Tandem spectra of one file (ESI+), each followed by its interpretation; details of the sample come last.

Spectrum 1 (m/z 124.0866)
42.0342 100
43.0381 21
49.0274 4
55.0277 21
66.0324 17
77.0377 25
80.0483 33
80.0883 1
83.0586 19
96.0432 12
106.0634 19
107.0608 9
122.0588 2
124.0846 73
Candidate ion formulas, none certain: C6H10N3+, score 0.74. Assuming C6H10N3+: fragments: 107.0608 C6H7N2+, 80.0483 C5H6N+, 42.0342 C2H4N+.

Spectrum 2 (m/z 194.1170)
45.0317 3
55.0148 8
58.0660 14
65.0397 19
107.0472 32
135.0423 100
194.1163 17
Ion formula probably C11H16NO2+. The call may need more than this one scan. Some main peaks are unassigned, so the spectrum may be mixed.

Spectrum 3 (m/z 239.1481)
45.0343 100 C2H5O+ (loss of C8H18O5)
45.0624 2
89.0587 22 C4H9O2+ (piece *CCOCCO)
109.1001 13 C8H13+ (loss of C2H10O6)
116.0315 2
181.0854 2
[M+H]+ of C10H22O6, probably pentaethylene glycol, OCCOCCOCCOCCOCCO. Class: Organooxygen compounds. Estimated probability 0.82.
Candidates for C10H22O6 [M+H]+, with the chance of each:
  pentaethylene glycol, OCCOCCOCCOCCOCCO 82%
  not listed 18%

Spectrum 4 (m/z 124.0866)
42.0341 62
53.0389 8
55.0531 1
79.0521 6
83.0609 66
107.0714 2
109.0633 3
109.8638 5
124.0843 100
Candidate ion formulas, none certain: C6H10N3+, score 0.81. Assuming C6H10N3+: assigned ions: 83.0609 C4H7N2+, 53.0389 C4H5+, 42.0341 C2H4N+.

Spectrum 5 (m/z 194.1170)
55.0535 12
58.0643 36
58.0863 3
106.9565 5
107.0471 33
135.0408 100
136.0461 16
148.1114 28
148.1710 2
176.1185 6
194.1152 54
Neutral losses: CH2O2 to 148.1114. Fragments with one fitting formula: 148.1114 C10H14N+, 58.0643 C3H8N+, 55.0535 C4H7+.

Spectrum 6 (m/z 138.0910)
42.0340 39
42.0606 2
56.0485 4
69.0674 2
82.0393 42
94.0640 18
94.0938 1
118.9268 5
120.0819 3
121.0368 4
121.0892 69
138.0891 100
Fragments with one fitting formula: 82.0393 C3H4N3+, 56.0485 C3H6N+, 42.0340 C2H4N+.

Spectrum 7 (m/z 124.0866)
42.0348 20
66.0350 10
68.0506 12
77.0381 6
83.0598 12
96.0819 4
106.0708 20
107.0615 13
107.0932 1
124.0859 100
Ion formula probably C6H10N3+. The call may need more than this one scan.

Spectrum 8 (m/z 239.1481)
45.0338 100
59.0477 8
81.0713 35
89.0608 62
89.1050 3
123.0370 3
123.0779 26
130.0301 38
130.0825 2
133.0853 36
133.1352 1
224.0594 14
Ion formula probably C10H23O6+. The call may need more than this one scan.

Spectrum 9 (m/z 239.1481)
43.0177 5 C2H3O+ (loss of C8H20O5)
45.0342 100 C2H5O+ (loss of C8H18O5)
45.0580 6
45.0710 3
89.0592 36 C4H9O2+ (loss of C6H14O4)
95.0840 11
130.0254 12
203.0392 9
[M+H]+ of C10H22O6; best candidate, uncertain: pentaethylene glycol, OCCOCCOCCOCCOCCO. Estimated probability 0.50.
Candidates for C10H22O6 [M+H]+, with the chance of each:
  pentaethylene glycol, OCCOCCOCCOCCOCCO 50%
  not listed 50%

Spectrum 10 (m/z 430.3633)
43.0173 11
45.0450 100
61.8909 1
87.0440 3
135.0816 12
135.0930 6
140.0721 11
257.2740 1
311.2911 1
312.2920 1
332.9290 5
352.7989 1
Fragments with one fitting formula: 43.0173 C2H3O+. Candidate ion formulas, none certain: C23H48N3O4+, score 0.09.

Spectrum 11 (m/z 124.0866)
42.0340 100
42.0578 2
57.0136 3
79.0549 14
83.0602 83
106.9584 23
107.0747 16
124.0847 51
Candidate ion formulas, none certain: C6H10N3+, score 0.67. Assuming C6H10N3+: assigned ions: 83.0602 C4H7N2+, 42.0340 C2H4N+.

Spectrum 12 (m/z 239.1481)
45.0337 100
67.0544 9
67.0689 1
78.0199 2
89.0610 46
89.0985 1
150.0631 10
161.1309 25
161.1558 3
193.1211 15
Fragments with one fitting formula: 67.0544 C5H7+, 45.0337 C2H5O+.

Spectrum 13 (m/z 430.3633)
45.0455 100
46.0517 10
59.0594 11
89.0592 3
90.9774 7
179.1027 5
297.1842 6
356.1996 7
Fragments with one fitting formula: 59.0594 C2H7N2+. Candidate ion formulas, none certain: C23H48N3O4+, score 0.50.

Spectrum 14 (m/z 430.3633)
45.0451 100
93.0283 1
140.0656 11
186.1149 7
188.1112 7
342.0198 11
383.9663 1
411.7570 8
Candidate ion formulas, none certain: C23H48N3O4+, score 0.33.

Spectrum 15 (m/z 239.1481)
41.0381 2
45.0340 100 C2H5O+ (loss of C8H18O5)
45.0594 3
89.0593 26 C4H9O2+ (loss of C6H14O4)
139.0158 18
163.1085 4
193.1527 3
Ion C10H23O6+, likely [M+H]+ of C10H22O6; structure open. Estimated probability 0.71.
Candidates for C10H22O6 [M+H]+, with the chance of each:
  pentaethylene glycol, OCCOCCOCCOCCOCCO 17%
  not listed 83%

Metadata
Organism: Homo sapiens
Instrument: 6545 Q-TOF LC/MS
Study design: The study tests how chromatographic conditions affect compound identification in untargeted metabolomics of human samples. HILIC and reversed-phase LC were compared while varying injection volume, sample dilution, gradient length and iterative acquisition.
Data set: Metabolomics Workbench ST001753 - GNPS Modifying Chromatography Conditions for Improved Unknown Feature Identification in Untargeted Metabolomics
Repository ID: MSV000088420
